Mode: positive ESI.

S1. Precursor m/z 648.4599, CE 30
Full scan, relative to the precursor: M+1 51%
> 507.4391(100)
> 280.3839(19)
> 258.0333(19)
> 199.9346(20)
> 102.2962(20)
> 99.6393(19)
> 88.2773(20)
Composition C34H67NO8P+; not identified further. Retention 8.3 min.

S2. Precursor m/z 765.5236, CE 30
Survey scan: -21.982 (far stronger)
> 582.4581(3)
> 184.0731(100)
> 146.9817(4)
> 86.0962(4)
Composition C41H76NNaO8P+; not identified further. Class: Glycerophospholipids. The selected precursor is its M+1 isotope peak. Confidence 0.95. Retention 8.4 min.

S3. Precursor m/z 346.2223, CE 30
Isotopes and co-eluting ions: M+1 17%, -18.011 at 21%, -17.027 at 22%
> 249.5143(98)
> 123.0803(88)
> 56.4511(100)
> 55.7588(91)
Composition C17H32NO6+; not identified further. This scan alone may not settle the call. Much of the strong signal is not assigned to this ion. Retention 8.4 min.

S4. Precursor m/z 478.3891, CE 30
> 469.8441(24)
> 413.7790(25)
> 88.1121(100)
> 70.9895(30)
Tentative composition C29H52NO4+. Class: Steroids and steroid derivatives. Confidence 0.66. The spectrum may be mixed. Retention 8.3 min.
Peaks:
88.1121 C5H14N+

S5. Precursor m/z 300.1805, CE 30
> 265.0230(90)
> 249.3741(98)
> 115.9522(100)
Composition C15H26NO5+; not identified further. Another ion of the same compound would help confirm this. Much of the strong signal is not assigned to this ion. The spectrum may be mixed. Retention 8.4 min.

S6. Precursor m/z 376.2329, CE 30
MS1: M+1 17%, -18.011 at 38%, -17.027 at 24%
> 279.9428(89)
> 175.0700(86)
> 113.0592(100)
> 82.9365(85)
Tentative composition C18H34NO7+. This scan alone may not settle the call. Retention 8.3 min.

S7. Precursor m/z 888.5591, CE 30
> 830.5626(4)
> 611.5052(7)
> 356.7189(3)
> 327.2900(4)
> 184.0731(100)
Tentative composition C46H83NO13P+. This scan alone may not settle the call. Confidence 0.79. The spectrum may be mixed. Retention 8.3 min.
Peaks:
184.0731 C5H15NO4P+

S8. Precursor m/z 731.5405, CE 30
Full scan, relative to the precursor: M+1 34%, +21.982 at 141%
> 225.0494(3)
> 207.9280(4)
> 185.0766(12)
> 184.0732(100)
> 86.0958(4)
Likely the lipid PC 32:2 (C40H76NO8P, [M+H]+). The selected precursor is its M+1 isotope peak. Confidence 0.78. Retention 8.3 min.

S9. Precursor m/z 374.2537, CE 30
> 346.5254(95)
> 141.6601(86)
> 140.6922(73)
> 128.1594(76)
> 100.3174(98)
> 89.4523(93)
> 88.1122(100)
Tentative composition C19H36NO6+. This scan alone may not settle the call. Much of the strong signal is not assigned to this ion. The spectrum may be mixed. Retention 8.4 min.

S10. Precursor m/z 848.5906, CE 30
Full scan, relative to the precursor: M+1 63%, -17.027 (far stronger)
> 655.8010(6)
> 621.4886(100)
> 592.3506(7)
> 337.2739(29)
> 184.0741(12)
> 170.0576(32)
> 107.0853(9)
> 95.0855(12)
By mass alone: 107.0853 C8H11+, 95.0855 C7H11+. Retention 8.4 min.

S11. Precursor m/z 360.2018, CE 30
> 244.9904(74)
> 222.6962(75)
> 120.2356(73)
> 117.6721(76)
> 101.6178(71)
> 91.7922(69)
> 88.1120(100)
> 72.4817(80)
Tentative composition C17H30NO7+. This scan alone may not settle the call. Much of the strong signal is not assigned to this ion. The spectrum may be mixed. Retention 8.3 min.

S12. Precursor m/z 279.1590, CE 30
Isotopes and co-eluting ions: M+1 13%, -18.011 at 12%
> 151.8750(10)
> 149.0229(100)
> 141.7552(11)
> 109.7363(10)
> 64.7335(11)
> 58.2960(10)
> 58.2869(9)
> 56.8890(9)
Tentative composition C16H23O4+. Class: Benzene and substituted derivatives. Confidence 0.89. Retention 8.3 min.
Possible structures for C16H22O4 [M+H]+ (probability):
Dibutyl phthalate, CCCCOC(=O)c1ccccc1C(=O)OCCCC 0.26
Octyl hydrogen phthalate, CCCCCCCCOC(=O)c1ccccc1C(=O)O 0.04
Diisobutyl phthalate, CC(C)COC(=O)c1ccccc1C(=O)OCC(C)C 0.04
none of these 0.66
Peaks:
149.0229 C8H5O3+

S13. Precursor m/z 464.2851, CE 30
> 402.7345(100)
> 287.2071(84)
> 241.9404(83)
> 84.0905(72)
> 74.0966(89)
Tentative composition C22H42NO9+. Another ion of the same compound would help confirm this. Much of the strong signal is not assigned to this ion. The spectrum may be mixed. Retention 8.3 min.

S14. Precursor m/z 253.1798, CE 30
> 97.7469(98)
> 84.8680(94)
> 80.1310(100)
Tentative composition C15H25O3+. This scan alone may not settle the call. Much of the strong signal is not assigned to this ion. The spectrum may be mixed. Retention 8.3 min.

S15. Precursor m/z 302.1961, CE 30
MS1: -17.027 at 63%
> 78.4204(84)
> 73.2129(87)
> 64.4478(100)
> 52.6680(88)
Tentative composition C15H28NO5+. This scan alone may not settle the call. Much of the strong signal is not assigned to this ion. Retention 8.4 min.

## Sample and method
Species: Caenorhabditis elegans
MS platform: Thermo Orbitrap ID-X Tribrid
Genotype: wild type
Material: whole worms (day 1 adults)
Time: day 1 adult
Medium: NGM plates with OP50, 51 mM NaCl
Method: positive mode lipidomics, C18
Sample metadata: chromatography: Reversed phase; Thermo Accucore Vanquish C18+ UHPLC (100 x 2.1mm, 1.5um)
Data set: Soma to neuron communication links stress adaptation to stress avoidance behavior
